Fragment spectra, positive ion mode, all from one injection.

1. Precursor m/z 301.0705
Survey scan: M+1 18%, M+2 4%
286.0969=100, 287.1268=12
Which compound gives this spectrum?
Best ion formula, uncertain: C16H13O6+. A better scan would help confirm this. Much of the strong signal is not assigned to this ion. Retention 2796 s. Collision energy 35.

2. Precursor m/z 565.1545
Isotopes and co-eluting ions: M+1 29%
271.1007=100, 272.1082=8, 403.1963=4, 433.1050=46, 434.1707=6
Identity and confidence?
The ion is C26H29O14+. A better scan would help confirm this. Retention 2735 s. Collision energy 35.

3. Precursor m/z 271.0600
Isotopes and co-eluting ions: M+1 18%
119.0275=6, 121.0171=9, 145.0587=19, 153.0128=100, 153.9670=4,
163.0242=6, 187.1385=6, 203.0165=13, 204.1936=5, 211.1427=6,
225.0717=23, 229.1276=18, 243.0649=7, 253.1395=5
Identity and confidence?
Best ion formula, uncertain: C15H11O5+. Much of the strong signal is not assigned to this ion. Retention 2719 s. Collision energy 35.

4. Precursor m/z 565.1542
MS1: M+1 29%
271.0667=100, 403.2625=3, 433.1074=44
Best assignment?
The ion is C26H29O14+. Retention 2729 s. Collision energy 35.
Structure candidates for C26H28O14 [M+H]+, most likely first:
  Apiin, O=c1cc(-c2ccc(O)cc2)oc2cc(OC3OC(CO)C(O)C(O)C3OC3OCC(O)(CO)C3O)cc(O)c12: 0.26
  something else: 0.74
Peak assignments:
  m/z 271.0667 C8H15O10+

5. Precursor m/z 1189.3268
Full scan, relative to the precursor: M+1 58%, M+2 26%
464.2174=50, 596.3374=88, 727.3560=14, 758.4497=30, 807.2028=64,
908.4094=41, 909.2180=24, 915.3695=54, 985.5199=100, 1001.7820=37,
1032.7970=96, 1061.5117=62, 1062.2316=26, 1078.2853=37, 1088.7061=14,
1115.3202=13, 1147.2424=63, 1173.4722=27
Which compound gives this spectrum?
Best ion formula, uncertain: C54H61O30+. A better scan would help confirm this. Much of the strong signal is not assigned to this ion. Retention 2790 s. Collision energy 35.

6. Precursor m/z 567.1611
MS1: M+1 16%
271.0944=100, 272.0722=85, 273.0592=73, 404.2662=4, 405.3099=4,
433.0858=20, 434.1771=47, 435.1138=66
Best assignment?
Best ion formula, uncertain: C26H29O14+. The selected precursor is its M+2 isotope peak. Retention 2738 s. Collision energy 35.

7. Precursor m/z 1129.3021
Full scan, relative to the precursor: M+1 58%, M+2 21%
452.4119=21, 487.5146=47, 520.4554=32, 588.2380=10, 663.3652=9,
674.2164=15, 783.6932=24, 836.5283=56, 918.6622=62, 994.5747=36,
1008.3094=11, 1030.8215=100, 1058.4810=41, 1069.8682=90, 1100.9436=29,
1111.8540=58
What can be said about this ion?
Best ion formula, uncertain: C52H57O28+. Another ion of the same compound would help confirm this. Much of the strong signal is not assigned to this ion. Retention 2738 s. Collision energy 35.

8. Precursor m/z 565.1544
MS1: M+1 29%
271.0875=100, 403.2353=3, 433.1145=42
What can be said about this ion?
Best ion formula, uncertain: C26H29O14+. A better scan would help confirm this. Much of the strong signal is not assigned to this ion. Retention 2732 s. Collision energy 35.

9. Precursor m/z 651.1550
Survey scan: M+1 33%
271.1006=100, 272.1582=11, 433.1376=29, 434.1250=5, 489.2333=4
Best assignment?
Best ion formula, uncertain: C29H31O17+. A better scan would help confirm this. Retention 2809 s. Collision energy 35.

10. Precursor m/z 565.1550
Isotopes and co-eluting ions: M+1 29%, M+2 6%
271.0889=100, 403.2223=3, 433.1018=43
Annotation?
The ion is C26H29O14+. A better scan would help confirm this. Much of the strong signal is not assigned to this ion. Retention 2760 s. Collision energy 35.

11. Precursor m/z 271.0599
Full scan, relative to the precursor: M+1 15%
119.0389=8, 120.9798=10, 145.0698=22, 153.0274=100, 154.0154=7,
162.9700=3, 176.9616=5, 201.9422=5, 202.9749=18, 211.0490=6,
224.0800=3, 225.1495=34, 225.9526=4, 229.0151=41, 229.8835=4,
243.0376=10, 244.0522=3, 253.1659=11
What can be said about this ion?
Best ion formula, uncertain: C15H11O5+. Possibly formed in the source. Much of the strong signal is not assigned to this ion. Retention 2813 s. Collision energy 35.

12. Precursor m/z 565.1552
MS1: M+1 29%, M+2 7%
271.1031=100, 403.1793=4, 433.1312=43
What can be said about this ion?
Best ion formula, uncertain: C26H29O14+. A better scan would help confirm this. Retention 2793 s. Collision energy 35.
Structure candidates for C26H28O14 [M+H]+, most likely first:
  CC(=O)OCC1OC(OC2=CC(=O)c3c(O)c(C)c(C)c(O)c3C2=O)C(OC(C)=O)C(OC(C)=O)C1OC(C)=O: 0.06
  Schaftoside, O=c1cc(-c2ccc(O)cc2)oc2c(C3OCC(O)C(O)C3O)c(O)c(C3OC(CO)C(O)C(O)C3O)c(O)c12: 0.05
  something else: 0.89
Peak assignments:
  m/z 271.1031 C9H19O9+

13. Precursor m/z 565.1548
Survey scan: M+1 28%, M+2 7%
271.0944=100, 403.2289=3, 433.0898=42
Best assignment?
The ion is C26H29O14+. A better scan would help confirm this. Retention 2757 s. Collision energy 35.

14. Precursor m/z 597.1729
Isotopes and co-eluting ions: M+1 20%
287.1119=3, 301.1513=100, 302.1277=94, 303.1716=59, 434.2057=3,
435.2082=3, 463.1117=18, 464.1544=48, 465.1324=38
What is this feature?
Best ion formula, uncertain: C27H31O15+. The selected precursor is its M+2 isotope peak. Retention 2796 s. Collision energy 35.

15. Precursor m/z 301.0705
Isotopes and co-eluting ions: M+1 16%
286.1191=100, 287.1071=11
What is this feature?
The ion is C16H13O6+. A better scan would help confirm this. Much of the strong signal is not assigned to this ion. Retention 2771 s. Collision energy 35.

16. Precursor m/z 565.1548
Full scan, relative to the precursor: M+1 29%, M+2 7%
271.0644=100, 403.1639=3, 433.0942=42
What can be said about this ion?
The ion is C26H29O14+. A better scan would help confirm this. Retention 2752 s. Collision energy 35.

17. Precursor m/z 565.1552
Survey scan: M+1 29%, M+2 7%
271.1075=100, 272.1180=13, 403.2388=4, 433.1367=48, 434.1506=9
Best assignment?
Best ion formula, uncertain: C26H29O14+. A better scan would help confirm this. Much of the strong signal is not assigned to this ion. Retention 2806 s. Collision energy 35.

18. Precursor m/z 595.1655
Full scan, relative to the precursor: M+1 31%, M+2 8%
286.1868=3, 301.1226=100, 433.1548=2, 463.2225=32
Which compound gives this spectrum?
Best ion formula, uncertain: C27H31O15+. A better scan would help confirm this. Retention 2760 s. Collision energy 35.
Peak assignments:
  m/z 301.1226 C21H17O2+

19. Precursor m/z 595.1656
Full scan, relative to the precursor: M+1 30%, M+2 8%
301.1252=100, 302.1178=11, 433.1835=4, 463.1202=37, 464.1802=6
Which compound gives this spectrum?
The ion is C27H31O15+. A better scan would help confirm this. Retention 2789 s. Collision energy 35.

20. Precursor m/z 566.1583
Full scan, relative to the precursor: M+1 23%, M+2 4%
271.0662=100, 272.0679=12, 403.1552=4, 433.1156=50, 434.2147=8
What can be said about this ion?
Best ion formula, uncertain: C26H29O14+. The selected precursor is its M+1 isotope peak. Retention 2729 s. Collision energy 35.

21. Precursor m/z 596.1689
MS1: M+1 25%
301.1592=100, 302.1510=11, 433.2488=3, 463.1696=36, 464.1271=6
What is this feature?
Best ion formula, uncertain: C27H31O15+. The selected precursor is its M+1 isotope peak. Retention 2760 s. Collision energy 35.

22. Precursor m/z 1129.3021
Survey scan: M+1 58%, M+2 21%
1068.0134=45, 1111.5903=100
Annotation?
Best ion formula, uncertain: C52H57O28+. Another ion of the same compound would help confirm this. Retention 2737 s. Collision energy 35.

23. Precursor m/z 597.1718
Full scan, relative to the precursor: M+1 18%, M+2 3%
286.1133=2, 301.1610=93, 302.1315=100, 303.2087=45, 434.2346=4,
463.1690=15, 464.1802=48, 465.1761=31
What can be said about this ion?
Best ion formula, uncertain: C27H31O15+. The selected precursor is its M+2 isotope peak. Retention 2764 s. Collision energy 35.

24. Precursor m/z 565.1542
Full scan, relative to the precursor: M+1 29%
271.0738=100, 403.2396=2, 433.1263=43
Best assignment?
Best ion formula, uncertain: C26H29O14+. A better scan would help confirm this. Retention 2725 s. Collision energy 35.

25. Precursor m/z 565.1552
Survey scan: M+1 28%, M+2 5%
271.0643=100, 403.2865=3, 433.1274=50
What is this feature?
Best ion formula, uncertain: C26H29O14+. Retention 2786 s. Collision energy 35.

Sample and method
Listed for the study as a whole: Petroselinum crispum, blank sample
Instrument: LTQ-FT (Thermo Fisher Scientific)
Sample metadata: cultivar: Paramount; organism: Petroselinum crispum; tissue: root; treatment: cultivation shelf grown, 34S labeled
Data set: LC-MS analysis of parsley
